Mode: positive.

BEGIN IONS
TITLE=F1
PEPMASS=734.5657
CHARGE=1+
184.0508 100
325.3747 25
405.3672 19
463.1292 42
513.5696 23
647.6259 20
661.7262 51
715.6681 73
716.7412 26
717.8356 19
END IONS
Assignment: Likely the lipid PA 37:1 (C40H77O8P, [M+NH4]+). tR 3770 s.

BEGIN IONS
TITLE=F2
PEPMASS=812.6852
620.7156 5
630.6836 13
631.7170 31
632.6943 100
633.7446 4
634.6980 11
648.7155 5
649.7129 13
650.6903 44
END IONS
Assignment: Tentative composition C48H95NO6P+. Another ion of the same compound would help confirm this. tR 3772 s.

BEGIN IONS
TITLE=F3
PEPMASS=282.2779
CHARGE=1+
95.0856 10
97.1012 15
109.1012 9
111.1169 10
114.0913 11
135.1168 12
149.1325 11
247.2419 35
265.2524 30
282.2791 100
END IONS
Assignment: A weak lead: FA 18:1 amide, C18H35NO, [M+H]+. tR 3777 s.
Peak assignments: m/z 95.0856 C7H11+ (loss of C11H25NO); m/z 97.1012 C7H13+ (loss of C11H23NO); m/z 109.1012 C8H13+ (loss of C10H23NO); m/z 111.1169 C8H15+ (loss of C10H21NO); m/z 114.0913 C6H12NO+ (loss of C12H24); m/z 135.1168 C10H15+ (loss of C8H21NO); m/z 149.1325 C11H17+ (loss of C7H19NO); m/z 247.2419 C18H31+ (loss of H2O + NH3); m/z 265.2524 C18H33O+ (loss of NH3); m/z 282.2791 C18H36NO+ (precursor)

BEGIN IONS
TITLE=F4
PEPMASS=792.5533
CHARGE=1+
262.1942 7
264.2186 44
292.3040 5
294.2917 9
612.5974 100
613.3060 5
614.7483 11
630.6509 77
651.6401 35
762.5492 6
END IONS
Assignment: Tentative composition C45H79NO8P+. This scan alone may not settle the call. Much of the strong signal is not assigned to this ion. tR 3780 s.

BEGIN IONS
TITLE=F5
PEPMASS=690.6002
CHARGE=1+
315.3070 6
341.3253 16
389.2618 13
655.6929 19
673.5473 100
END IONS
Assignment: Composition C43H80NO5+; not identified further. This scan alone may not settle the call. Much of the strong signal is not assigned to this ion. tR 3785 s.

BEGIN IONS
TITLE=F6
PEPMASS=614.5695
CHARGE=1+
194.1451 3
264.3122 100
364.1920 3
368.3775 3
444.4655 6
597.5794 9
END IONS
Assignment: Tentative composition C37H76NO5+. This scan alone may not settle the call. Much of the strong signal is not assigned to this ion. tR 3787 s.

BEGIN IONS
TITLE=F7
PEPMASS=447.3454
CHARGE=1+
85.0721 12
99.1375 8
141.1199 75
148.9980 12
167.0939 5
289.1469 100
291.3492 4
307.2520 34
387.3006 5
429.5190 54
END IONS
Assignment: Tentative composition C28H47O4+. This scan alone may not settle the call. Much of the strong signal is not assigned to this ion. tR 3789 s.

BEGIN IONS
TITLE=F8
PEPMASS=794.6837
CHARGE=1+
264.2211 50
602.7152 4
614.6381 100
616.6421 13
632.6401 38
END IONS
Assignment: Likely the lipid HexCer 42:1;O2 (C48H93NO8, [M+H-H2O]+). tR 3790 s.

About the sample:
Organism or sample type: Mus musculus
Mass spectrometer: LTQ Orbitrap Velos
Sample metadata: time: 4 days; material: brain cortex; treatment: mock (PBS); extract: MPLEx chloroform/methanol, lipid phase; method: LC-MS/MS lipidomics, positive mode, C18 150 mm; strain: C57BL/6J
Data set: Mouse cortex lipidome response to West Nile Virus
